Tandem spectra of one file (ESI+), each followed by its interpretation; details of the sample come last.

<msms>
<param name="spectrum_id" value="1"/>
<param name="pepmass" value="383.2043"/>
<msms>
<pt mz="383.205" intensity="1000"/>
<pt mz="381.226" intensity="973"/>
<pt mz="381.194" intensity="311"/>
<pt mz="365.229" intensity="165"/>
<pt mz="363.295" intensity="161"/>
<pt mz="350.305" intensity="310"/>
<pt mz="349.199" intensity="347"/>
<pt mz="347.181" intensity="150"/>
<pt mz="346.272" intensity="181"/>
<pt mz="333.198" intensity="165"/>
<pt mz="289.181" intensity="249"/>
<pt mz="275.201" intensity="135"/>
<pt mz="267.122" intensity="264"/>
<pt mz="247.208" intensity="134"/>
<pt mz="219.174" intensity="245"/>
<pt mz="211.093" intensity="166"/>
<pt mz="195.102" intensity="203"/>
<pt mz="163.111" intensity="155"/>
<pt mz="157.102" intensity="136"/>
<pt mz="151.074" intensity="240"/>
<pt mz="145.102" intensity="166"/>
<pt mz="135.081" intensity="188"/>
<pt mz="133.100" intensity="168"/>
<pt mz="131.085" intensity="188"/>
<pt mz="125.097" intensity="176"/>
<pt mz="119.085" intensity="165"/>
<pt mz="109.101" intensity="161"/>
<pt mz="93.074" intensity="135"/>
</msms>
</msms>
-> Fragments with one fitting formula: 157.102 C12H13+, 145.102 C11H13+, 135.081 C9H11O+. RT = 309 s

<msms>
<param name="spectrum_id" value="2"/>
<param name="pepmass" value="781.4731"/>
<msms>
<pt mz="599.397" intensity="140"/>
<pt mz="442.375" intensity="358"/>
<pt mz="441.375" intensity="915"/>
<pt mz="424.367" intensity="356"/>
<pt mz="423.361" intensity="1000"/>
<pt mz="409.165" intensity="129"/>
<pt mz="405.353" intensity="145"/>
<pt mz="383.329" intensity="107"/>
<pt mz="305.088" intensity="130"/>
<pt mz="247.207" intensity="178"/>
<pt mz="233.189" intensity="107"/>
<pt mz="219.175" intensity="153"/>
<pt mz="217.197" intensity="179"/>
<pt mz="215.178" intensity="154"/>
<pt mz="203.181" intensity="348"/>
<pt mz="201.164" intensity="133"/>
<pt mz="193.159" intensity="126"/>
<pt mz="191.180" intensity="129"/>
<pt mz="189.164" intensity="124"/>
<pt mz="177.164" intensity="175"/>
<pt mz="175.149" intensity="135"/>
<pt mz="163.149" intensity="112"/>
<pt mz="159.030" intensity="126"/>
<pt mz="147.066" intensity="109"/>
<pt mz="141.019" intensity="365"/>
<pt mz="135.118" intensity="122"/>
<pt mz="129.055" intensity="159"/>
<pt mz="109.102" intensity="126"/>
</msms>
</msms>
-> Likely formula C42H68O13 ([M+H]+, ion C42H69O13+). Class: Prenol lipids. Confidence 0.96. RT = 318 s.
Fragment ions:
  109.102: C8H13+
  129.055: C6H9O3+
  135.118: C10H15+
  141.019: C6H5O4+
  147.066: C6H11O4+
  159.030: C6H7O5+
  163.149: C12H19+
  175.149: C13H19+
  177.164: C13H21+
  189.164: C14H21+
  191.180: C14H23+
  193.159: C13H21O+
  201.164: C15H21+
  203.181: C15H23+
  219.175: C15H23O+
  247.207: C17H27O+
  305.088: C12H17O9+
  405.353: C30H45+
  409.165: C24H25O6+
  441.375: C30H49O2+
  599.397: C36H55O7+

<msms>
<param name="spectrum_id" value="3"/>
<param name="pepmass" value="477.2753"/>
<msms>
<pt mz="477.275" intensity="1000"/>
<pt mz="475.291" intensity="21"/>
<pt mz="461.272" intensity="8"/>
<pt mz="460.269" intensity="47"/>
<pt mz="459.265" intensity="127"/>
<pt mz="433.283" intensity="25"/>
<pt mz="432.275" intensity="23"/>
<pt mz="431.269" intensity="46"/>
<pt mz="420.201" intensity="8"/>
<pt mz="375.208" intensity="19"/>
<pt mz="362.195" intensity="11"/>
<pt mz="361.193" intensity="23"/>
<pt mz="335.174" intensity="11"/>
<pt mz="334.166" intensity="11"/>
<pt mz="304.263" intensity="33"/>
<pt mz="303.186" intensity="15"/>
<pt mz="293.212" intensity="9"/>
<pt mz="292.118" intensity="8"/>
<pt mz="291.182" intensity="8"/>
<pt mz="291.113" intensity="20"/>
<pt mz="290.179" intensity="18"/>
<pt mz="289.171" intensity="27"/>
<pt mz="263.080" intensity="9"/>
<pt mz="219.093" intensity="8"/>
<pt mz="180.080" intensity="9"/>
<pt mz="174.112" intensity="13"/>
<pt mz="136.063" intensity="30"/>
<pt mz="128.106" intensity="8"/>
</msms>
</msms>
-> Tentative composition C29H37N2O4+. Confidence 0.76. RT = 312 s.
Fragment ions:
  136.063: C7H8N2O+•
  219.093: C15H11N2+
  289.171: C20H21N2+
  290.179: C20H22N2+•
  291.113: C18H15N2O2+
  293.212: C18H29O3+
  303.186: C21H23N2+
  361.193: C23H25N2O2+
  375.208: C24H27N2O2+
  459.265: C29H35N2O3+
  477.275: C29H37N2O4+ (precursor)

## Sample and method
Source given for the study: Rhinoceros
Mass spectrometer: maXis
Preparation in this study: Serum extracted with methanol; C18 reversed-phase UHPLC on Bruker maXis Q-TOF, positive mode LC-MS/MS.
Data set: SD Zoo - Rhino serum - 2020
Tags: Rhino, serum metabolome
